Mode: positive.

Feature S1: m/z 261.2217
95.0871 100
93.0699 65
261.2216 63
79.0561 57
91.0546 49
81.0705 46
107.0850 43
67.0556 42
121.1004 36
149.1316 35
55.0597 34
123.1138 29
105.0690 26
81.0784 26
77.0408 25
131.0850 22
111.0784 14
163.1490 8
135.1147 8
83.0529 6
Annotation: Composition C18H29O+; not identified further. This scan alone may not settle the call. Retention 478 s.

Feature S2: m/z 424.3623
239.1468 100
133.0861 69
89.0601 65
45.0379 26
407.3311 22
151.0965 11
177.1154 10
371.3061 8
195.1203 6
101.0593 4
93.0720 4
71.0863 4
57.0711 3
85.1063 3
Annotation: Ion formula probably C22H50NO6+. This scan alone may not settle the call. Retention 478 s.

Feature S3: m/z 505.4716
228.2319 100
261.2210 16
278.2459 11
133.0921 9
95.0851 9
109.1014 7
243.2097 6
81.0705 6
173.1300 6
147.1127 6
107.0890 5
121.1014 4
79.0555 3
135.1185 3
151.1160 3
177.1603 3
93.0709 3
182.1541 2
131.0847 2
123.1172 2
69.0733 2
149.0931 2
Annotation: Assigned ions: 261.2210 C18H29O+, 228.2319 C14H30NO+, 95.0851 C7H11+. Ion formula probably C32H61N2O2+. Retention 478 s.
Candidates for C32H57NO2 [M+NH4]+, with the chance of each: CCC=CCC=CCC=CCCCCCCCC(=O)NC(=O)CCCCCCCCCCCCC (in silico): 0.20; other: 0.80

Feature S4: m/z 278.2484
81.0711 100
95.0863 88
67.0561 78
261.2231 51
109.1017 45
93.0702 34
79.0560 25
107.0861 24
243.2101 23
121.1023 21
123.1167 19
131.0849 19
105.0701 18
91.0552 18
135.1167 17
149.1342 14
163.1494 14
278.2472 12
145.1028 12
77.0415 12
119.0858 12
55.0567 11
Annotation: Peaks explained: 261.2231 C18H29O+, 109.1017 C8H13+, 95.0863 C7H11+, 93.0702 C7H9+. Composition C18H32NO+; not identified further. Retention 478 s.

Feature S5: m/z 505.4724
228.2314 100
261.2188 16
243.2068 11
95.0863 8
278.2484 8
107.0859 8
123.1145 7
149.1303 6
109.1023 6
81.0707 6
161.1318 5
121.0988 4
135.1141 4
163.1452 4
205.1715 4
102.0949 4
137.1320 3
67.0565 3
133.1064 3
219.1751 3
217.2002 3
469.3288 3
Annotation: Main product ions: 278.2484 C18H32NO+, 243.2068 C13H27N2O2+, 228.2314 C14H30NO+, 109.1023 C8H13+, 107.0859 C8H11+, 95.0863 C7H11+. Ion formula probably C32H61N2O2+. Retention 478 s.
Candidates for C32H57NO2 [M+NH4]+, with the chance of each: CCC=CCC=CCC=CCCCCCCCC(=O)NC(=O)CCCCCCCCCCCCC (in silico): 0.20; other: 0.80

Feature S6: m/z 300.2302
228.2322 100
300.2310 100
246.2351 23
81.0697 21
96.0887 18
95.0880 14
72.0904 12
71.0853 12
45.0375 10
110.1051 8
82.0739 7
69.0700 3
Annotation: Tentatively the lipid FA 18:3 amide (C18H31NO, [M+Na]+). Another ion of the same compound would help confirm this. Retention 479 s.

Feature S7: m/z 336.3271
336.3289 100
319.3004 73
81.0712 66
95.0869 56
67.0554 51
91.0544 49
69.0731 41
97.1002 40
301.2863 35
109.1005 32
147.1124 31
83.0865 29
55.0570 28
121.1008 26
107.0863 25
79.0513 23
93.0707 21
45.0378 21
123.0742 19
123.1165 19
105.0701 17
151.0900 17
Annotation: Ion formula probably C22H42NO+. This scan alone may not settle the call. Retention 479 s.

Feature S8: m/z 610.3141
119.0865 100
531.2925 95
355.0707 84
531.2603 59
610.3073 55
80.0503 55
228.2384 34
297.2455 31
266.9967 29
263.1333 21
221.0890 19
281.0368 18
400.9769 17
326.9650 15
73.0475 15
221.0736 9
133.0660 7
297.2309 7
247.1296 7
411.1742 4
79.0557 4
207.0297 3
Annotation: Small ions: 119.0865 C9H11+, 80.0503 C5H6N+. Retention 481 s.

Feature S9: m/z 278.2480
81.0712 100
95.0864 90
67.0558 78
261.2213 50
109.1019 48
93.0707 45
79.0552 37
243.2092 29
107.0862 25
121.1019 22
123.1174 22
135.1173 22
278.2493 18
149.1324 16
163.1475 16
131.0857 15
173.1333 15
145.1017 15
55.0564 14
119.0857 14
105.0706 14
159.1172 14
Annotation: Peaks explained: 261.2213 C18H29O+, 109.1019 C8H13+, 107.0862 C8H11+, 95.0864 C7H11+, 93.0707 C7H9+, 79.0552 C6H7+. Composition C18H32NO+; not identified further. Likely class: Fatty Acyls. Retention 482 s.

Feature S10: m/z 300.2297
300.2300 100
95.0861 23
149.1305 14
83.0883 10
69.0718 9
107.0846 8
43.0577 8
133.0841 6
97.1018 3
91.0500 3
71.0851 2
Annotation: Composition C18H31NNaO+; not identified further. Another ion of the same compound would help confirm this. Retention 482 s.

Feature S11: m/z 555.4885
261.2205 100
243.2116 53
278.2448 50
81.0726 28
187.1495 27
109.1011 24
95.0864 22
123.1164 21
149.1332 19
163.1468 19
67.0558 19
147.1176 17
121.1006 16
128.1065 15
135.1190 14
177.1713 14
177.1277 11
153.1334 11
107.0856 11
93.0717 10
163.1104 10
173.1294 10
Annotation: Fragment formulas: 261.2205 C18H29O+, 243.2116 C18H27+, 187.1495 C14H19+, 109.1011 C8H13+. Ion formula probably C36H63N2O2+. Retention 482 s.

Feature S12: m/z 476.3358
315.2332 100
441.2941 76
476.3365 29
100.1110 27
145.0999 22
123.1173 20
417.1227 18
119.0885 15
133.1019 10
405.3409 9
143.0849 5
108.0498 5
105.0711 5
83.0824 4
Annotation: Ion formula probably C28H46NO5+. This scan alone may not settle the call. Retention 483 s.

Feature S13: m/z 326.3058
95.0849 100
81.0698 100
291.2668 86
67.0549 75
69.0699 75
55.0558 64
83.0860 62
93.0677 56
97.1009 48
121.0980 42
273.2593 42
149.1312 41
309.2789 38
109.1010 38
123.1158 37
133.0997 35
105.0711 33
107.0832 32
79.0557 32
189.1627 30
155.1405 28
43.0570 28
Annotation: Main product ions: 291.2668 C20H35O+, 95.0849 C7H11+, 81.0698 C6H9+. Composition C20H40NO2+; not identified further. Retention 483 s.

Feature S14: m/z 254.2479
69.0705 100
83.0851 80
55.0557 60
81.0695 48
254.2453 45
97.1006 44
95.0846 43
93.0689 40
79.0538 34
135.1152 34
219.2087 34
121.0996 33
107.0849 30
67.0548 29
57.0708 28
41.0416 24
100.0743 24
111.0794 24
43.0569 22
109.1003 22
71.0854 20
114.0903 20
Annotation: Peaks explained: 97.1006 C7H13+, 83.0851 C6H11+, 81.0695 C6H9+, 69.0705 C5H9+. Tentatively the lipid FA 16:1 amide (C16H31NO, [M+H]+). Retention 486 s.

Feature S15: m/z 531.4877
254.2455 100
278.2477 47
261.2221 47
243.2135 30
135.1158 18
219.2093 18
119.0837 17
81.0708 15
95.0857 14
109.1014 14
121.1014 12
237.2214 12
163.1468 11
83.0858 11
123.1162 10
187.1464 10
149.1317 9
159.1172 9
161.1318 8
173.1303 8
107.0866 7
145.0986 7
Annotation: Small ions: 159.1172 C12H15+, 121.1014 C9H13+, 109.1014 C8H13+, 107.0866 C8H11+, 95.0857 C7H11+, 83.0858 C6H11+, 81.0708 C6H9+. Retention 486 s.

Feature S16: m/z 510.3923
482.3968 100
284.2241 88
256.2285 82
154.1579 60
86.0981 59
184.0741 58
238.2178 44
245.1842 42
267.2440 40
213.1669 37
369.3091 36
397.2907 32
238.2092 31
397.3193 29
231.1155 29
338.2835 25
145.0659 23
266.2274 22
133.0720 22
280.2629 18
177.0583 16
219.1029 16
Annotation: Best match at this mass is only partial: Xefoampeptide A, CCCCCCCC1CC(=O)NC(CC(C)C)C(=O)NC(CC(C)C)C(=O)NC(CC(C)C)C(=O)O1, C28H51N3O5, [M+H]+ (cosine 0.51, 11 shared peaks). Neutral losses: CO to 482.3968. Retention 491 s.

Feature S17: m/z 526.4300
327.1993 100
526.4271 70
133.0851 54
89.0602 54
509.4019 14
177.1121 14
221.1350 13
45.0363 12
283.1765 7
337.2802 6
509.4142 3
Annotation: Neutral losses: NH3 to 509.4019. Small ions: 89.0602 C4H9O2+. Commonly read as 89.0602 (polyethylene glycol unit), though other structures fit. Retention 492 s.

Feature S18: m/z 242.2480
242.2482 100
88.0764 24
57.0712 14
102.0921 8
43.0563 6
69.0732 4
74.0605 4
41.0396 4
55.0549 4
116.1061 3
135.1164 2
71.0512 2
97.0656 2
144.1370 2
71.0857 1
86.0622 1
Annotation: Assigned ions: 102.0921 C5H12NO+, 88.0764 C4H10NO+. [M+H]+ of C15H31NO; a weak lead is Pentadecanamide, CCCCCCCCCCCCCCC(N)=O or something close to it. Retention 494 s.
Candidates for C15H31NO [M+H]+, with the chance of each: Pentadecanamide, CCCCCCCCCCCCCCC(N)=O: 0.29; other: 0.71

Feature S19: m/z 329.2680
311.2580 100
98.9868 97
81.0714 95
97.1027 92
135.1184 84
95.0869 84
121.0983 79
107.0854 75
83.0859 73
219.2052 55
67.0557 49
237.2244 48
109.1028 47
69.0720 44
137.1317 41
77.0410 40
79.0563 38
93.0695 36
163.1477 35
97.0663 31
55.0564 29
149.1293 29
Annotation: Composition C19H37O4+; not identified further. This scan alone may not settle the call. Much of the strong signal is not assigned to this ion. Retention 494 s.

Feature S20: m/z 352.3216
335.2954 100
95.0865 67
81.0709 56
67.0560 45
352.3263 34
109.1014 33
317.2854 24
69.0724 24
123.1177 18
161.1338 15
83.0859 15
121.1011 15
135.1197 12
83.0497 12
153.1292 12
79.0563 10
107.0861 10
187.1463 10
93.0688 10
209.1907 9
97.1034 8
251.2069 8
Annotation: Main product ions: 335.2954 C22H39O2+, 109.1014 C8H13+, 95.0865 C7H11+, 81.0709 C6H9+. Ion C22H42NO2+, likely [M+NH4]+ of C22H38O2; structure open. Retention 495 s.

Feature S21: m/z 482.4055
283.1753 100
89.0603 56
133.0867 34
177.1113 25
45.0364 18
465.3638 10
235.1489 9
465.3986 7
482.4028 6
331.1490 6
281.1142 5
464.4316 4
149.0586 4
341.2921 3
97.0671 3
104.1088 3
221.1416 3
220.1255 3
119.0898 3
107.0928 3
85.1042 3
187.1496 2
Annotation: Ion C25H56NO7+, likely [M+NH4]+ of C25H52O7; structure open. Likely class: Organooxygen compounds. Retention 495 s.
Candidates for C25H52O7 [M+NH4]+, with the chance of each: CCCCCCCCCCCCCOCCOCCOCCOCCOCCOCCO: 0.12; CCCCCCCCCCCC(C)OCCOCCOCCOCCOCCOCCO (in silico): 0.07; other: 0.81

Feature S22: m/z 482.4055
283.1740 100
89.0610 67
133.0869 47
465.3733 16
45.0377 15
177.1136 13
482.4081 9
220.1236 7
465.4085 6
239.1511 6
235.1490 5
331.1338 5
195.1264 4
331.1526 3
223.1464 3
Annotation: Ion C25H56NO7+, likely [M+NH4]+ of C25H52O7; structure open. Retention 496 s.
Candidates for C25H52O7 [M+NH4]+, with the chance of each: CCCCCCCCCCCCCOCCOCCOCCOCCOCCOCCO: 0.28; CCCCCCCCCCCC(C)OCCOCCOCCOCCOCCOCCO (in silico): 0.06; other: 0.66

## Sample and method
Source given for the study: unidentified soil organisms
Acquired on: TripleTOF 5600
Sample: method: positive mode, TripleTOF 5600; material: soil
Dataset: Nitrogen deposition soil samples
